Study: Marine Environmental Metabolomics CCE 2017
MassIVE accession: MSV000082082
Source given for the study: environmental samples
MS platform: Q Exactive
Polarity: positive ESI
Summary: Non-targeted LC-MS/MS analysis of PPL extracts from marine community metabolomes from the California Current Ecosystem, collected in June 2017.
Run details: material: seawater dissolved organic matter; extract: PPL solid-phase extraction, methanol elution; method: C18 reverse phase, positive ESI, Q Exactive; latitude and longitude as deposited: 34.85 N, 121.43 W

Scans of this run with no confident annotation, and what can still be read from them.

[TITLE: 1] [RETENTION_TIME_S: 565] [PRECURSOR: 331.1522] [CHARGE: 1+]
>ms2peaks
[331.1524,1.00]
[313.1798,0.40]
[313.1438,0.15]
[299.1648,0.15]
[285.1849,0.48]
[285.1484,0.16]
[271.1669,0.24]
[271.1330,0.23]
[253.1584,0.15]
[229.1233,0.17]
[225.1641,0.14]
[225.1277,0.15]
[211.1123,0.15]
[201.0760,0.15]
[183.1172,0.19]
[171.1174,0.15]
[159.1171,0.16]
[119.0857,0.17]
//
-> Low-mass fragments fit 171.1174 C13H15+, 159.1171 C12H15+, 119.0857 C9H11+. Formula: undetermined. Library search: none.

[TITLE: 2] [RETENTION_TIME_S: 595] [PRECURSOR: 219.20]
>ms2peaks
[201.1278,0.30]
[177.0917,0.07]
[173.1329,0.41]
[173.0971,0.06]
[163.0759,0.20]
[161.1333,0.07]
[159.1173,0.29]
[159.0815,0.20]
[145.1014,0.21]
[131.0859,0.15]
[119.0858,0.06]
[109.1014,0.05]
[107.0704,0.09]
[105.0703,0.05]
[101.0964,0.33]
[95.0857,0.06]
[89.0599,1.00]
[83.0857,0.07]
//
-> Formula: undetermined. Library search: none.

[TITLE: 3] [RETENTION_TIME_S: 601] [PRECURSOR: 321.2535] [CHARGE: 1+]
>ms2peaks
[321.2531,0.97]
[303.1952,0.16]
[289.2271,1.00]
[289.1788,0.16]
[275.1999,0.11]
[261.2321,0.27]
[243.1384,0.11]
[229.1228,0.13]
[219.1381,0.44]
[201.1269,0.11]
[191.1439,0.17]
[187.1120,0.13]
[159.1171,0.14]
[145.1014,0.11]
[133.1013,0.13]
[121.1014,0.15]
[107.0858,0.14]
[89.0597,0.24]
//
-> Low-mass fragments fit 159.1171 C12H15+, 145.1014 C11H13+, 133.1013 C10H13+, 121.1014 C9H13+, 107.0858 C8H11+, 89.0597 C4H9O2+. Formula: undetermined. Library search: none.

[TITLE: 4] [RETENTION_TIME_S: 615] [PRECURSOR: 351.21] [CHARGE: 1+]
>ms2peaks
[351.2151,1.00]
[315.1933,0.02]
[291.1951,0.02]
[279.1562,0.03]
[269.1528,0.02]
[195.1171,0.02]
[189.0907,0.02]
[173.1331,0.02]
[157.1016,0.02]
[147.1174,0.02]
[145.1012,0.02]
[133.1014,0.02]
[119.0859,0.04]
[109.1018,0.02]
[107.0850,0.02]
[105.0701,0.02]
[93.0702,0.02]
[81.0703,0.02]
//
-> Low-mass fragments fit 173.1331 C13H17+, 147.1174 C11H15+, 145.1012 C11H13+, 133.1014 C10H13+, 119.0859 C9H11+, 109.1018 C8H13+, 105.0701 C8H9+, 93.0702 C7H9+, 81.0703 C6H9+. Formula: undetermined. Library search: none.

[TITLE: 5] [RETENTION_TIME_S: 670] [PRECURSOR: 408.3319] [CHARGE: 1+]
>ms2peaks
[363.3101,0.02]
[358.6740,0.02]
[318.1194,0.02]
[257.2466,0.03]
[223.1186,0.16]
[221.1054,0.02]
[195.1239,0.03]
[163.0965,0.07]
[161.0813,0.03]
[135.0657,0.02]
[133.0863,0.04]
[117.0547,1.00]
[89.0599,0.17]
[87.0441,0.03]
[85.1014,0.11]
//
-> Low-mass fragments fit 163.0965 C7H15O4+, 117.0547 C5H9O3+, 89.0599 C4H9O2+, 85.1014 C6H13+. Formula: undetermined. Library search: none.

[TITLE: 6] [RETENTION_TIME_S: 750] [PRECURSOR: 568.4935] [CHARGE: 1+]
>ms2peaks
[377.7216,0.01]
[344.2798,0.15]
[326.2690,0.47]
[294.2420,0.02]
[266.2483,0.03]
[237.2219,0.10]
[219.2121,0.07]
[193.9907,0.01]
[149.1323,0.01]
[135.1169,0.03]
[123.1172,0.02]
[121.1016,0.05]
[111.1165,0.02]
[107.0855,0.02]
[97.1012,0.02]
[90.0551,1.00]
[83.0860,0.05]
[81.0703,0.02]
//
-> Low-mass fragments fit 90.0551 C3H8NO2+. Formula: undetermined. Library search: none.
